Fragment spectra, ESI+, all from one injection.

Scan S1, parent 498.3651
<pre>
peak 498.365 / 0.983 (precursor)
peak 470.370 / 0.112
peak 453.344 / 0.151 (C24H45N4O4+ loss of CH3NO)
peak 385.281 / 0.206 (C19H37N4O4+)
peak 368.254 / 0.110
peak 340.260 / 0.139 (C18H34N3O3+)
peak 322.249 / 0.168
peak 272.197 / 0.141 (C13H26N3O3+)
peak 255.170 / 0.219
peak 227.176 / 0.387 (C12H23N2O2+)
peak 209.165 / 0.351 (C12H21N2O+)
peak 114.092 / 1.000 (C6H12NO+)
peak 113.108 / 0.107 (C6H13N2+)
peak 96.081 / 0.285 (C6H10N+)
</pre>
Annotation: Ion formula probably C25H48N5O5+. Estimated probability 0.52. Retention time: 2.9 min.

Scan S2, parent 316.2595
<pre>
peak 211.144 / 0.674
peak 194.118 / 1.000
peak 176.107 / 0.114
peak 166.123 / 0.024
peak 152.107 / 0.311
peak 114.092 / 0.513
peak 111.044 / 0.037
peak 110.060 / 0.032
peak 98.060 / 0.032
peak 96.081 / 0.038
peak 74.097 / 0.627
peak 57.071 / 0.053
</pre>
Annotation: By mass alone: 152.107 C9H14NO+, 114.092 C6H12NO+, 74.097 C4H12N+, 57.071 C4H9+. Formula candidates: C16H34N3O3+ (score 0.36, explains 64%). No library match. Retention time: 2.9 min.

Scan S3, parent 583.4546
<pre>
peak 583.454 / 1.000 (precursor)
peak 566.427 / 0.095
peak 470.370 / 0.187 (C24H48N5O4+)
peak 453.343 / 0.097
peak 357.286 / 0.116
peak 340.259 / 0.138 (C16H32N6O2+•)
peak 322.249 / 0.156 (C16H30N6O+•)
peak 244.202 / 0.111
peak 228.159 / 0.112 (C12H22NO3+)
peak 227.176 / 0.325 (C12H23N2O2+)
peak 226.191 / 0.105
peak 209.165 / 0.267 (C12H21N2O+)
peak 114.092 / 0.706 (C6H12NO+)
peak 96.081 / 0.183 (C6H10N+)
</pre>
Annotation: Ion C30H59N6O5+, likely [M+H]+ of C30H58N6O5; structure open. Estimated probability 0.72. Retention time: 3.0 min.

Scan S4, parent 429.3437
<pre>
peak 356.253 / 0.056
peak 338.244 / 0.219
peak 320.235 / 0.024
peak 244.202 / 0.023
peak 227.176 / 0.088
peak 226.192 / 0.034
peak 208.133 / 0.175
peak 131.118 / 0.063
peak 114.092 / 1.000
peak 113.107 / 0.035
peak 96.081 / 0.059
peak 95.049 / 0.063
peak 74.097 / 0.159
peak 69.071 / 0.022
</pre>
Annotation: By mass alone: 114.092 C6H12NO+, 96.081 C6H10N+, 95.049 C6H7O+, 74.097 C4H12N+. Formula candidates: C22H45N4O4+ (score 0.19, explains 73%). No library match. Retention time: 3.0 min.

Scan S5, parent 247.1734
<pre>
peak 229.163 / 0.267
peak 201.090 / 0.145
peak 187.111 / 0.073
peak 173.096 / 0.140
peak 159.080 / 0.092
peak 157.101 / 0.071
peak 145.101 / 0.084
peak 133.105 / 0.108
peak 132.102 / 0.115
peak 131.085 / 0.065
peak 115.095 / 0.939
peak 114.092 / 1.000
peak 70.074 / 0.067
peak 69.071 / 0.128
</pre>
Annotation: Ion formula probably C12H24NO4+. What was isolated is the M+1 isotope of that ion. Retention time: 3.0 min.

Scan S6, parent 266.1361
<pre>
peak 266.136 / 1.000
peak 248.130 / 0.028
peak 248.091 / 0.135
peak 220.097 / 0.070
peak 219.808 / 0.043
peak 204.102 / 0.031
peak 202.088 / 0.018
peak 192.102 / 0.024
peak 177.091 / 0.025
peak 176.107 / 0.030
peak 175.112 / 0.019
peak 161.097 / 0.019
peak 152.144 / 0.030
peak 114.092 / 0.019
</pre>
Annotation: Ion formula probably C12H21NNaO4+. Another ion of the same compound would help confirm this. Retention time: 3.0 min.

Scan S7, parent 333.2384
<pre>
peak 260.149 / 0.118 (C12H22NO5+ loss of C4H11N)
peak 242.139 / 0.129
peak 224.128 / 0.042
peak 214.144 / 0.055 (C11H20NO3+)
peak 114.092 / 1.000 (C6H12NO+)
peak 96.081 / 0.024
peak 74.097 / 0.599 (C4H12N+)
peak 57.071 / 0.049 (C4H9+)
</pre>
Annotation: Ion C16H33N2O5+, likely [M+NH4]+ of C16H29NO5; structure open. Class: Fatty Acyls. Estimated probability 0.87. Retention time: 3.0 min.

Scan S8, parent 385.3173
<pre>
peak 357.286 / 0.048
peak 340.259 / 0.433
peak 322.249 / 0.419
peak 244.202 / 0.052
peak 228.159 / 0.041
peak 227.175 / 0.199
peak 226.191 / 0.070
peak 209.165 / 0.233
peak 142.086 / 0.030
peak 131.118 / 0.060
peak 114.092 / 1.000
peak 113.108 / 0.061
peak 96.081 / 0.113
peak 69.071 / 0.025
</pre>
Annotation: Losses from the precursor: C2H7N to 340.259. By mass alone: 131.118 C6H15N2O+, 114.092 C6H12NO+, 113.108 C6H13N2+, 96.081 C6H10N+. No confident formula. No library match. Retention time: 3.0 min.

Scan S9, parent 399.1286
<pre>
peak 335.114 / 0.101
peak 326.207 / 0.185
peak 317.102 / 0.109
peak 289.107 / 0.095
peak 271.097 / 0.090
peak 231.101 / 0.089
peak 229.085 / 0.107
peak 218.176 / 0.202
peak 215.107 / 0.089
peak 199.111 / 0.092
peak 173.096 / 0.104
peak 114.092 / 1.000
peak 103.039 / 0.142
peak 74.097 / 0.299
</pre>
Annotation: Composition C18H23O10+; not identified further. This scan alone may not settle the call. Some main peaks are unassigned, so the spectrum may be mixed. Retention time: 3.1 min.

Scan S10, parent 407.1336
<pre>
peak 407.138 / 1.000 (precursor)
peak 389.130 / 0.867
peak 361.133 / 0.558
peak 343.120 / 0.449
peak 325.107 / 0.357 (C19H17O5+ loss of CH6O4)
peak 315.123 / 0.467 (C18H19O5+ loss of C2H4O4)
peak 297.113 / 0.522 (C18H17O4+)
peak 269.117 / 0.376
peak 253.122 / 0.421 (C17H17O2+)
peak 227.106 / 0.523
peak 211.111 / 0.367
peak 195.118 / 0.349 (C15H15+)
peak 143.085 / 0.366 (C11H11+)
peak 74.097 / 0.395
</pre>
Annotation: Ion formula probably C20H23O9+. Estimated probability 0.84. Retention time: 3.1 min.

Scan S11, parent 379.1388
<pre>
peak 361.132 / 1.000
peak 333.136 / 0.887
peak 315.124 / 0.875 (C18H19O5+ loss of CH2O2 + H2O)
peak 287.127 / 0.736
peak 273.112 / 0.602 (C16H17O4+)
peak 269.118 / 0.749 (C17H17O3+)
peak 259.096 / 0.749
peak 241.122 / 0.756
peak 227.106 / 0.909
peak 215.106 / 0.590
peak 213.090 / 0.756
peak 201.090 / 0.579
peak 199.111 / 0.604 (C14H15O+)
peak 173.096 / 0.590 (C12H13O+)
</pre>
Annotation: Composition C19H23O8+; not identified further. Estimated probability 0.93. Retention time: 3.1 min.

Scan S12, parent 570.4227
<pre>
peak 570.422 / 1.000 (precursor)
peak 552.409 / 0.165
peak 457.340 / 0.238 (C23H45N4O5+)
peak 344.254 / 0.152
peak 327.227 / 0.132 (C15H29N5O3+•)
peak 322.249 / 0.153
peak 231.170 / 0.138
peak 227.175 / 0.223
peak 216.984 / 0.174
peak 214.144 / 0.291
peak 209.164 / 0.294 (C10H19N5+•)
peak 114.092 / 0.577 (C6H12NO+)
peak 100.076 / 0.190 (C5H10NO+)
peak 96.081 / 0.212 (C6H10N+)
</pre>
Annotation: Ion C29H56N5O6+, likely [M+H]+ of C29H55N5O6; structure open. Estimated probability 0.88. Retention time: 3.1 min.

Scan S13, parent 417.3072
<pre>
peak 372.249 / 0.193
peak 354.238 / 0.183
peak 244.202 / 0.085 (C12H26N3O2+)
peak 228.160 / 0.221 (C12H22NO3+)
peak 227.175 / 0.752 (C12H23N2O2+)
peak 222.956 / 0.081
peak 175.076 / 0.059 (C11H11O2+)
peak 134.089 / 0.071
peak 133.086 / 0.150
peak 114.092 / 1.000 (C6H12NO+)
peak 91.065 / 0.088
peak 90.064 / 0.130
peak 89.060 / 0.514
peak 74.097 / 0.213 (C4H12N+)
</pre>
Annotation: Ion formula probably C20H41N4O5+. Estimated probability 0.61. Retention time: 3.1 min.

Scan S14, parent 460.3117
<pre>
peak 324.123 / 0.061
peak 203.103 / 0.060
peak 177.112 / 0.162 (C8H17O4+)
peak 140.165 / 0.048
peak 133.086 / 0.589 (C6H13O3+)
peak 114.092 / 0.120
peak 89.060 / 1.000 (C4H9O2+)
peak 87.045 / 0.077 (C4H7O2+)
peak 74.097 / 0.942
peak 57.071 / 0.056 (C4H9+)
</pre>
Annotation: Ion formula probably C20H46NO10+. Estimated probability 0.57. Retention time: 3.1 min.

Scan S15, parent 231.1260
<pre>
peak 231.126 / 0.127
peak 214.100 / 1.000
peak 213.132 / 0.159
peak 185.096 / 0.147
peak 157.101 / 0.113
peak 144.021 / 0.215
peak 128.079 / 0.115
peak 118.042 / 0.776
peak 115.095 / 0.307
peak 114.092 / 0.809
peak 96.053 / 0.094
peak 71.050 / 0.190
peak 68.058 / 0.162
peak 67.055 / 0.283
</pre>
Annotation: Losses from the precursor: NH3 to 214.100. By mass alone: 157.101 C12H13+, 114.092 C6H12NO+, 71.050 C4H7O+, 67.055 C5H7+. Formula candidates: C11H20ClN2O+ (score 0.13, explains 54%). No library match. Retention time: 3.1 min.

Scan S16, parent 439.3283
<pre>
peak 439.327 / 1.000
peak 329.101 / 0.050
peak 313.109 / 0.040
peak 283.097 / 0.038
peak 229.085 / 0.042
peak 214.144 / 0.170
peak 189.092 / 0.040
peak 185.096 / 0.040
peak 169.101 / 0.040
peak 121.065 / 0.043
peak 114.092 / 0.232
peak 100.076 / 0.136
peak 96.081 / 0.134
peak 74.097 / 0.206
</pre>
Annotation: By mass alone: 114.092 C6H12NO+, 100.076 C5H10NO+, 96.081 C6H10N+, 74.097 C4H12N+. Formula candidates: C23H43N4O4+ (score 0.10, explains 65%). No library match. Retention time: 3.1 min.

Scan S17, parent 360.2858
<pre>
peak 342.171 / 0.076
peak 287.197 / 0.168 (C14H27N2O4+ loss of C4H11N)
peak 269.187 / 0.060
peak 228.160 / 0.067 (C12H22NO3+)
peak 218.171 / 0.036
peak 156.102 / 0.088 (C8H14NO2+)
peak 155.118 / 0.030
peak 132.102 / 0.048 (C6H14NO2+)
peak 114.092 / 1.000 (C6H12NO+)
peak 110.097 / 0.020
peak 84.081 / 0.020
peak 74.097 / 0.270 (C4H12N+)
peak 57.070 / 0.023
</pre>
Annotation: Ion C18H38N3O4+, likely [M+NH4]+ of C18H34N2O4; structure open. Estimated probability 0.88. Retention time: 3.2 min.

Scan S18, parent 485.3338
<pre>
peak 485.335 / 0.638 (precursor)
peak 372.290 / 0.130
peak 354.238 / 0.331
peak 336.228 / 0.100
peak 242.175 / 0.139
peak 228.159 / 0.186 (C12H22NO3+)
peak 227.175 / 0.148
peak 222.160 / 0.113
peak 195.150 / 0.182 (C11H19N2O+)
peak 128.107 / 0.087 (C7H14NO+)
peak 114.092 / 1.000 (C6H12NO+)
peak 100.077 / 0.117 (C5H10NO+)
peak 96.081 / 0.509 (C6H10N+)
peak 74.097 / 0.154 (C4H12N+)
</pre>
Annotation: Ion C24H45N4O6+, likely [M+H]+ of C24H44N4O6; structure open. Class: Carboxylic acids and derivatives. This scan alone may not settle the call. Estimated probability 0.81. Retention time: 3.2 min.

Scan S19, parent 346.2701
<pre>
peak 273.181 / 0.215 (C13H25N2O4+ loss of C4H11N)
peak 241.155 / 0.247
peak 224.128 / 0.087
peak 206.117 / 0.037
peak 161.081 / 0.025
peak 143.070 / 0.041 (C7H11O3+)
peak 131.118 / 0.053 (C6H15N2O+)
peak 128.071 / 0.024
peak 115.075 / 0.025
peak 114.092 / 1.000 (C6H12NO+)
peak 111.044 / 0.075 (C6H7O2+)
peak 96.081 / 0.048 (C6H10N+)
peak 74.097 / 0.442 (C4H12N+)
peak 57.071 / 0.036
</pre>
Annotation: Ion formula probably C17H36N3O4+. Another ion of the same compound would help confirm this. Estimated probability 0.63. Retention time: 3.2 min.

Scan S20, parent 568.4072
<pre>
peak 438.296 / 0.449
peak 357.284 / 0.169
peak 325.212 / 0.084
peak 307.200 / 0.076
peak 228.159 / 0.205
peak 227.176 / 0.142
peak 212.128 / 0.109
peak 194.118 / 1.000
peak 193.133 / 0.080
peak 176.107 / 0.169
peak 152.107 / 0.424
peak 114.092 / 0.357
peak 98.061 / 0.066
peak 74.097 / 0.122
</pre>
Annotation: By mass alone: 152.107 C9H14NO+, 114.092 C6H12NO+, 98.061 C5H8NO+, 74.097 C4H12N+. No confident formula. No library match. Retention time: 3.2 min.

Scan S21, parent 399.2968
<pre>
peak 399.297 / 0.059 (precursor)
peak 335.115 / 0.040
peak 317.103 / 0.041
peak 244.202 / 0.048 (C12H26N3O2+)
peak 228.159 / 0.074
peak 227.175 / 0.135
peak 219.119 / 0.064
peak 201.091 / 0.038
peak 131.118 / 0.054 (C6H15N2O+)
peak 114.092 / 1.000 (C6H12NO+)
peak 96.081 / 0.050 (C6H10N+)
peak 95.049 / 0.038
peak 83.050 / 0.053 (C5H7O+)
peak 74.097 / 0.284 (C4H12N+)
</pre>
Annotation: Ion C20H39N4O4+, likely [M+H]+ of C20H38N4O4; structure open. This scan alone may not settle the call. Estimated probability 0.81. Retention time: 3.2 min.

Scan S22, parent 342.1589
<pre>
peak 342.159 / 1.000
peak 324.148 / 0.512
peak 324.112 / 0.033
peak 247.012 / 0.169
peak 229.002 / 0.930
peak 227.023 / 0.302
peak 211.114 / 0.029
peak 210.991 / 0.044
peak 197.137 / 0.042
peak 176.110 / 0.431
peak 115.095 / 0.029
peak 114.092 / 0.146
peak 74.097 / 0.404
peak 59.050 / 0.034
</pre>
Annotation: By mass alone: 114.092 C6H12NO+, 74.097 C4H12N+. No confident formula. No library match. Retention time: 3.2 min.

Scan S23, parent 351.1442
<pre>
peak 351.149 / 0.497 (precursor)
peak 333.179 / 1.000
peak 333.138 / 0.357
peak 287.129 / 0.442 (C17H19O4+ loss of CH2O2 + H2O)
peak 259.098 / 0.395 (C15H15O4+ loss of C3H8O3)
peak 241.123 / 0.410 (C16H17O2+)
peak 231.101 / 0.391
peak 227.108 / 0.332 (C15H15O2+)
peak 215.107 / 0.324 (C14H15O2+)
peak 199.112 / 0.418 (C14H15O+)
peak 189.092 / 0.328 (C12H13O2+)
peak 185.096 / 0.380 (C13H13O+)
peak 173.096 / 0.411 (C12H13O+)
peak 157.102 / 0.353 (C12H13+)
</pre>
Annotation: Ion formula probably C18H23O7+. Estimated probability 0.88. Retention time: 3.2 min.

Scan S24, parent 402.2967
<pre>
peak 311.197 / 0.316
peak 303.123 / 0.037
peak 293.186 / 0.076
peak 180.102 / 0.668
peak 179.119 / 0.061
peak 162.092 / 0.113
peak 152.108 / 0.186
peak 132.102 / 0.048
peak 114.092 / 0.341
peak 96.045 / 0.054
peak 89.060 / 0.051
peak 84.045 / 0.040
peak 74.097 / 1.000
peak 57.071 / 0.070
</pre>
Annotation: By mass alone: 152.108 C9H14NO+, 114.092 C6H12NO+, 96.045 C5H6NO+, 89.060 C4H9O2+, 74.097 C4H12N+. Formula candidates: C20H40N3O5+ (score 0.11, explains 67%). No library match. Retention time: 3.2 min.

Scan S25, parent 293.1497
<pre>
peak 293.150 / 1.000 (precursor)
peak 275.139 / 0.147 (C15H19N2O3+ loss of H2O)
peak 248.130 / 0.116 (C14H18NO3+ loss of CH3NO)
peak 219.100 / 0.135
peak 201.092 / 0.153 (C13H13O2+ loss of C2H8N2O2)
peak 187.112 / 0.141 (C13H15O+)
peak 173.096 / 0.150 (C12H13O+)
peak 159.118 / 0.122 (C12H15+)
peak 159.081 / 0.155 (C11H11O+)
peak 157.102 / 0.115 (C12H13+)
peak 136.076 / 0.167 (C8H10NO+)
peak 124.076 / 0.197 (C7H10NO+)
peak 122.060 / 0.185 (C7H8NO+)
peak 114.091 / 0.142 (C6H12NO+)
</pre>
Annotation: Ion formula probably C15H21N2O4+. Estimated probability 0.72. Retention time: 3.2 min.

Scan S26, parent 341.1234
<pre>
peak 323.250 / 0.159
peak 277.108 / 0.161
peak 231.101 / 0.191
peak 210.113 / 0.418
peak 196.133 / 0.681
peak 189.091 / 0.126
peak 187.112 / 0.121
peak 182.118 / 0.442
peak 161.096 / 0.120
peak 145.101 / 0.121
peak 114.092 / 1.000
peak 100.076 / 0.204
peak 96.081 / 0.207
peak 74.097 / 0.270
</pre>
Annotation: Composition C16H21O8+; not identified further. This scan alone may not settle the call. Some main peaks are unassigned, so the spectrum may be mixed. Retention time: 3.2 min.

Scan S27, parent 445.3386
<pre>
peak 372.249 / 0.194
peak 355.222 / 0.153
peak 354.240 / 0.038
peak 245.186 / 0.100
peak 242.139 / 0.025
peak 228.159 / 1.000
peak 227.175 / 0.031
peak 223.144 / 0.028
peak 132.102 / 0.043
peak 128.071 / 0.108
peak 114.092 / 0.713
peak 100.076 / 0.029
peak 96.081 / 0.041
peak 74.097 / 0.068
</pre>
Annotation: By mass alone: 128.071 C6H10NO2+, 114.092 C6H12NO+, 74.097 C4H12N+. Formula candidates: C22H45N4O5+ (score 0.45, explains 82%). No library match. Retention time: 3.2 min.

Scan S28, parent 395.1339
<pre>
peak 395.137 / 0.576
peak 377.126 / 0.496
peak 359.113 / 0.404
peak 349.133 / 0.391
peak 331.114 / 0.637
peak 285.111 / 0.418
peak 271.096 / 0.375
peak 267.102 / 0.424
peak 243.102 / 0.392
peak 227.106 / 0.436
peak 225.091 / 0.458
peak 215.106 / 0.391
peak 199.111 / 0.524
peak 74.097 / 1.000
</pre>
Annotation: Ion C19H23O9+, likely [M+H]+ of C19H22O9; structure open. Retention time: 3.3 min.

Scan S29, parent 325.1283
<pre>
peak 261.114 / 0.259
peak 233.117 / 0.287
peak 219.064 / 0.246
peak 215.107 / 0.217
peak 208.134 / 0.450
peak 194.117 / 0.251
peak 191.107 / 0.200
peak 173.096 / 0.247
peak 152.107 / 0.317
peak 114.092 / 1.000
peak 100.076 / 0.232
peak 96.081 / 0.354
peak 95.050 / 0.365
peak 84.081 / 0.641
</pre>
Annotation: By mass alone: 152.107 C9H14NO+, 114.092 C6H12NO+, 100.076 C5H10NO+, 96.081 C6H10N+, 95.050 C6H7O+, 84.081 C5H10N+. No confident formula. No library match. Retention time: 3.3 min.

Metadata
Source given for the study: environmental samples
MS platform: Q Exactive HF
Study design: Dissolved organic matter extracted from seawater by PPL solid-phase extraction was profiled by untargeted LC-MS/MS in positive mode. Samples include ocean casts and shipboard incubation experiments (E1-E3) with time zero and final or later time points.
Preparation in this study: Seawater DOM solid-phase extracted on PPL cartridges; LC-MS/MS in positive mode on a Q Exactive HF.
Setting: incubation experiment E2
Method: LC-MS/MS positive mode, Q Exactive HF
Extract: PPL solid-phase extraction
Material: seawater dissolved organic matter
Title: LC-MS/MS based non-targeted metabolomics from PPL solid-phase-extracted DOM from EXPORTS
